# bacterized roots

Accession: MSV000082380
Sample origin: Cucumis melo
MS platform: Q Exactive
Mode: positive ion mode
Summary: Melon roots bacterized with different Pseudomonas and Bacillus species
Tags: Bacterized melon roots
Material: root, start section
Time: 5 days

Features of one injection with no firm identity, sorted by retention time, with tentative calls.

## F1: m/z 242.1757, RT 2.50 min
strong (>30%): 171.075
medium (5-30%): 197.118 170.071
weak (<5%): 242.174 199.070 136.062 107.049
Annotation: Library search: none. No confident formula. Neutral losses: C2H7N to 197.118.

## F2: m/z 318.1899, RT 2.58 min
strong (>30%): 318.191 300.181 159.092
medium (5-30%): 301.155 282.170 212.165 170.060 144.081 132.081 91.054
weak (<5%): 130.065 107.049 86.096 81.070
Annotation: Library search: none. No confident formula. Low-mass fragments fit 144.081 C10H10N+, 132.081 C9H10N+, 130.065 C9H8N+, 107.049 C7H7O+, 91.054 C7H7+, 86.096 C5H12N+, 81.070 C6H9+.

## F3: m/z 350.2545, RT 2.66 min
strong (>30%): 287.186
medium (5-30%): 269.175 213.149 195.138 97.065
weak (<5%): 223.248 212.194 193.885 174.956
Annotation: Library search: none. Tentative formulas, best first: C17H36NO6+ (score 0.31, explains 54%). Low-mass fragments fit 97.065 C6H9O+.

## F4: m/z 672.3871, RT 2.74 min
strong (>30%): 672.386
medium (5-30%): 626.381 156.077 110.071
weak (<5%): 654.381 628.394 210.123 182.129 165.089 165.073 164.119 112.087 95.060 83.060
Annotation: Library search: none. No confident formula. Neutral losses: CH2O2 to 626.381. Low-mass fragments fit 95.060 C5H7N2+, 83.060 C4H7N2+.

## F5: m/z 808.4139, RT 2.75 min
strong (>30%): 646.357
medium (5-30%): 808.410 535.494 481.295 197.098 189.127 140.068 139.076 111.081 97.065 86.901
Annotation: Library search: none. No confident formula. Low-mass fragments fit 111.081 C7H11O+, 97.065 C6H9O+.

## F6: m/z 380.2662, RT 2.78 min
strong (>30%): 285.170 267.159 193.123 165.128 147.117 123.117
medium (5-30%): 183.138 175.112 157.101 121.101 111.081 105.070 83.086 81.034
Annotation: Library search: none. Tentative formulas, best first: C18H38NO7+ (score 0.14, explains 98%). Low-mass fragments fit 165.128 C11H17O+, 157.101 C12H13+, 147.117 C11H15+, 123.117 C9H15+, 111.081 C7H11O+, 105.070 C8H9+, 83.086 C6H11+, 81.034 C5H5O+.

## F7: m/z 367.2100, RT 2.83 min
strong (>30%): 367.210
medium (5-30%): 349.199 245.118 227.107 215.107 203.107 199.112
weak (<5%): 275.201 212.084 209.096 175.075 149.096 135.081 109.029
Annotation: Composition C18H32NaO6+; not identified further. Another ion of the same compound would help confirm this.

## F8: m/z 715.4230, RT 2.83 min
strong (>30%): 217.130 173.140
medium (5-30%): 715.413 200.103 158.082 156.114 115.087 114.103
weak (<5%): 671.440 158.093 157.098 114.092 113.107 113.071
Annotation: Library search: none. No confident formula. Low-mass fragments fit 158.082 C7H12NO3+, 115.087 C5H11N2O+.
